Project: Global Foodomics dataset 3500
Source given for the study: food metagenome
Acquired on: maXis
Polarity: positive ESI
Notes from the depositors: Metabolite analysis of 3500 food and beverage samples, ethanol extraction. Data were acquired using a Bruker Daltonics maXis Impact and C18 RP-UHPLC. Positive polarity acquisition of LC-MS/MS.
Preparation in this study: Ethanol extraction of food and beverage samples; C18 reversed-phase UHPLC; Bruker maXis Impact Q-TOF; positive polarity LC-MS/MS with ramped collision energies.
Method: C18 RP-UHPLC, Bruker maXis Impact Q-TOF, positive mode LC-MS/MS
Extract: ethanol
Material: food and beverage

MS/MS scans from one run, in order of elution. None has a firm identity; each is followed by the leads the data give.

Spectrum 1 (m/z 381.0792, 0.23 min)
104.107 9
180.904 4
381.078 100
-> Ion formula probably C15H18NaO10+. This scan alone may not settle the call.

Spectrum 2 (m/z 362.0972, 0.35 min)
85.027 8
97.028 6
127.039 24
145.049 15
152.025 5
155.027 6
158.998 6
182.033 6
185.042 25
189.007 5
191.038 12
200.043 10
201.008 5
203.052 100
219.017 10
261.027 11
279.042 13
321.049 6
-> Precursor loses C6H10O5 to 200.043. By mass alone: 127.039 C6H7O3+. No confident formula. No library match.

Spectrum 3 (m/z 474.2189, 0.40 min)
86.097 32 C5H12N+
132.102 100 C6H14NO2+
133.105 10
145.050 2
-> Ion formula C19H32N5O9+; adduct and structure open. This scan alone may not settle the call. Confidence 0.92.

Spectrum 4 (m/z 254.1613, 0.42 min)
98.060 7 C5H8NO+
122.096 4
125.071 21 C6H9N2O+
167.118 28 C9H15N2O+ loss of C2H5N3O
168.121 2
194.128 4 C10H16N3O+ loss of CH4N2O
195.113 100 C10H15N2O2+ loss of CH5N3
196.117 12
197.125 3
254.162 11 precursor
-> Tentatively Verpacamide A, NC(N)=NCCCC1NC(=O)C2CCCN2C1=O or a related isomer (C11H19N5O2, [M+H]+). Class: Carboxylic acids and derivatives. Confidence 0.68.
Chance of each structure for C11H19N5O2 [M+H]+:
- Verpacamide A, NC(N)=NCCCC1NC(=O)C2CCCN2C1=O: 0.68
- none of these: 0.32

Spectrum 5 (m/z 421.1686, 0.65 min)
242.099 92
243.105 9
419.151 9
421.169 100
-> Ion formula probably C16H30NaO11+. This scan alone may not settle the call. Confidence 0.70.

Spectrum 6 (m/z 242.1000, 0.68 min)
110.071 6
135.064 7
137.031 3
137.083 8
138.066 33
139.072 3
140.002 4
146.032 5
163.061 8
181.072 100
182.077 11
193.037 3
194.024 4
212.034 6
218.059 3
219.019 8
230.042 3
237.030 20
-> Ion formula C9H17NNaO5+; adduct and structure open. Another ion of the same compound would help confirm this.

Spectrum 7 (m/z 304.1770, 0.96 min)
91.056 6
98.060 11 C5H8NO+
120.079 11
172.110 4
175.088 11
200.108 19 C13H14NO+
217.132 33
218.113 4
218.138 5
244.143 4
245.128 100 C14H17N2O2+ loss of CH5N3
246.131 17
287.152 4
304.177 19 precursor
-> Likely N=C(N)NCCCC1NC(=O)C(Cc2ccccc2)NC1=O or a close isomer (C15H21N5O2, [M+H]+). Confidence 0.75.
Chance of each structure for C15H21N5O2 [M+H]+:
- N=C(N)NCCCC1NC(=O)C(Cc2ccccc2)NC1=O: 0.75
- none of these: 0.25

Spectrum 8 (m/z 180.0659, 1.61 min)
77.039 11 C6H5+
95.049 18 C6H7O+ loss of C3H3NO2
105.006 4
105.034 100 C7H5O+ loss of C2H5NO2
105.094 2
106.037 9
113.963 2
120.078 2
138.068 3
-> Ion formula probably C9H10NO3+. This scan alone may not settle the call. Confidence 0.80.

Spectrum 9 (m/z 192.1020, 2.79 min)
107.051 5
107.073 10 C7H9N+•
108.081 13 C7H10N+ loss of C4H4O2
132.078 5
134.058 30
135.043 12
138.066 8
149.083 31 C9H11NO+•
150.091 50 C9H12NO+ loss of C2H2O
174.092 7 C11H12NO+ loss of H2O
181.073 4
192.102 100 precursor
-> Ion formula C11H14NO2+; adduct and structure open. This scan alone may not settle the call. Confidence 0.96.

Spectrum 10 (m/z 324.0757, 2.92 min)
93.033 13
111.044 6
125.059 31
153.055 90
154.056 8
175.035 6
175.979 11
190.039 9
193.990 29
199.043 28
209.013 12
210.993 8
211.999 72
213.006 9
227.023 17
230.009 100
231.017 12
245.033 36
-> By mass alone: 153.055 C8H9O3+, 111.044 C6H7O2+. No confident formula. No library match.

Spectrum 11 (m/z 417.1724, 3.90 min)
177.007 3
219.014 3 C7H7O8+
273.127 5
279.029 3
355.173 17 C16H28NaO7+ loss of CH2O3
356.180 3
357.151 4 C15H26NaO8+ loss of C2H4O2
399.154 3
417.173 100 precursor
-> Tentatively CCCC(C)OC1OC(COC(=O)CC(C)(O)CC(=O)O)C(O)C(O)C1O or a related isomer (C17H30O10, [M+Na]+). Confidence 0.58.
Chance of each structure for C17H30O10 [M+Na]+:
- CCCC(C)OC1OC(COC(=O)CC(C)(O)CC(=O)O)C(O)C(O)C1O: 0.58
- none of these: 0.42

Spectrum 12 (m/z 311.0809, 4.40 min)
92.050 18 C6H6N+ (*c1ccc(N)cc1)
108.044 34 C6H6NO+
109.047 2
110.060 3
125.058 3
127.050 4
141.053 4
154.061 11 C6H8N3O2+ (*Nc1cc(OC)nc(OC)n1)
155.068 8
156.011 38 C6H6NO2S+ (*S(=O)(=O)c1ccc(N)cc1)
156.077 100 C6H10N3O2+ (*Nc1cc(OC)nc(OC)n1)
157.014 3
157.079 7
173.058 7
218.023 8 C6H8N3O4S+ (*S(=O)(=O)Nc1cc(OC)nc(OC)n1)
230.080 5
245.103 12 C12H13N4O2+ loss of H2O2S
311.081 18 precursor
-> [M+H]+ of C12H14N4O4S, probably Sulfadimethoxine, COc1cc(NS(=O)(=O)c2ccc(N)cc2)nc(OC)n1. Class: Benzene and substituted derivatives. Confidence 0.79.
Chance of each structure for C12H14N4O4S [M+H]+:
- Sulfadimethoxine, COc1cc(NS(=O)(=O)c2ccc(N)cc2)nc(OC)n1: 0.79
- sulphamoprine, COc1cc(OC)nc(NS(=O)(=O)c2ccc(N)cc2)n1: 0.09
- Sulfadoxine, COc1ncnc(NS(=O)(=O)c2ccc(N)cc2)c1OC: 0.05
- none of these: 0.07

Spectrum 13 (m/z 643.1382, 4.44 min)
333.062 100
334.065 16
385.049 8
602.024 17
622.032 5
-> Ion formula probably C24H28N8NaO8S2+. Confidence 0.79.

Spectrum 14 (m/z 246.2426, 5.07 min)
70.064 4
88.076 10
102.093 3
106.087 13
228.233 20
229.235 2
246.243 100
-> Ion formula C14H32NO2+; adduct and structure open. Confidence 1.00.

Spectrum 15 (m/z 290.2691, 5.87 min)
88.076 11 C4H10NO+
118.085 7
122.080 3
242.248 100 C15H32NO+ loss of CH4O2
243.252 11
244.255 3
272.260 7
290.268 38 precursor
-> Ion C16H36NO3+, likely [M+H]+ of C16H35NO3; structure open. Confidence 0.81.
Chance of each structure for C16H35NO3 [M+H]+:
- N,N-bis(2-hydroxyethyl)dodecan-1-amine oxide, CCCCCCCCCCCC[N+]([O-])(CCO)CCO: 0.46
- none of these: 0.54

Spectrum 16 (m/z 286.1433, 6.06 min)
112.075 5 C6H10NO+
115.053 22
116.059 5
135.043 29 C8H7O2+
143.049 20 C10H7O+
151.100 5
159.042 6
171.043 22 C11H7O2+
173.058 12
201.054 100 C12H9O3+ loss of C5H11N
202.061 13
286.140 9 precursor
-> Ion formula probably C17H20NO3+. This scan alone may not settle the call. Confidence 0.85.

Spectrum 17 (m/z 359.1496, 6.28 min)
133.063 13
149.061 9
151.075 10 C9H11O2+
161.060 17 C10H9O2+
165.092 7
176.084 10
177.055 70 C10H9O3+
177.091 9 C11H13O2+
178.058 10
179.069 22 C10H11O3+
181.087 10
191.070 8 C11H11O3+
192.077 8
193.085 80 C11H13O3+
194.092 13
207.103 9
208.109 100 C12H16O3+•
209.114 9
-> Ion C20H23O6+, likely [M+H]+ of C20H22O6; structure open. Confidence 0.75.
Chance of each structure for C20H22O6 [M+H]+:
- COc1cc(C2Oc3cc(C(C)=O)ccc3OC2C)cc(OC)c1OC (in silico): 0.15
- none of these: 0.85

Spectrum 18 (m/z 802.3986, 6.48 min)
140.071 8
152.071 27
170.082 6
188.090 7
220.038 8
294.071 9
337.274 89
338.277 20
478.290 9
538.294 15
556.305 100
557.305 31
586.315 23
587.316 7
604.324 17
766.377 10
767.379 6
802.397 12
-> Precursor loses 2 H2O to 766.377. By mass alone: 152.071 C8H10NO2+, 140.071 C7H10NO2+. No confident formula. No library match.

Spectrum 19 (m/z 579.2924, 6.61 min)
95.087 5
98.984 23 H4O4P+
109.099 9
121.101 5 C9H13+
135.115 8
137.134 8
149.130 6
151.146 5
155.011 100 C3H8O5P+
156.014 6
161.133 7 C12H17+
243.025 5 C6H12O8P+
245.229 10
263.237 23 C18H31O+
264.239 8
317.063 17 C9H18O10P+
337.273 36 C21H37O3+
338.276 8
-> Ion formula probably C27H48O11P+. Confidence 0.80.

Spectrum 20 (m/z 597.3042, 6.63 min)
95.087 4
98.984 6 H4O4P+
109.100 3
121.102 3
123.116 3
137.132 2
155.010 13 C3H8O5P+
173.021 4 C3H10O6P+
245.225 2
261.036 5 C6H14O9P+
263.237 6 C18H31O+
265.134 2
317.061 3
335.072 3
337.274 100 C21H37O3+
338.277 23
339.277 3
-> Tentatively the lipid LPI 18:2 (C27H49O12P, [M+H]+). Confidence 0.67.

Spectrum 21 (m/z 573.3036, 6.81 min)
98.984 4
155.009 12 C3H8O5P+
173.023 2
199.167 2
239.237 4 C16H31O+
261.034 3
313.274 100 C19H37O3+
314.277 20
315.278 2
335.071 3
-> Probably LPI 16:0, C25H49O12P, as [M+H]+. Confidence 0.90.

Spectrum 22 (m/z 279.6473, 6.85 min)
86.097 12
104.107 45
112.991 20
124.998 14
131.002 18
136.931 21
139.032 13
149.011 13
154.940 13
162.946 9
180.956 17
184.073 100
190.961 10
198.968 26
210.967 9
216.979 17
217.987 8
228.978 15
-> Likely inorganic or metal-containing ion. This scan alone may not settle the call. Confidence 0.71.

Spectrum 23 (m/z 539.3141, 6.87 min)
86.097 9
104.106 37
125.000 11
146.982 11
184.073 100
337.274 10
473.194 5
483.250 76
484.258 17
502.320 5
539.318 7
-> Precursor loses C4H8 to 483.250. By mass alone: 104.106 C5H14NO+, 86.097 C5H12N+. No confident formula. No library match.

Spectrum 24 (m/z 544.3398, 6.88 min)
86.097 4 C5H12N+
104.107 25 C5H14NO+
124.998 5
146.978 4
184.074 100 C5H15NO4P+
185.076 7
258.111 3
337.274 3
483.249 17
484.244 3
526.328 4
542.315 3
544.340 17 precursor
-> Probably LPC 20:4, C28H50NO7P, as [M+H]+. Confidence 0.73.

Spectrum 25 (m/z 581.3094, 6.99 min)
83.088 4
95.085 5 C7H11+
97.101 6 C7H13+
98.983 21
111.120 4
121.101 4 C9H13+
135.116 9
149.131 6
155.010 100 C3H8O5P+
156.012 5
191.180 4
243.029 6 C13H7O5+
247.241 11
265.255 32
266.258 6
317.068 7
339.289 34 C21H39O3+
340.287 7
-> Tentatively the lipid LPI 18:1 (C27H51O12P, [M+H-H2O]+). Confidence 0.54.
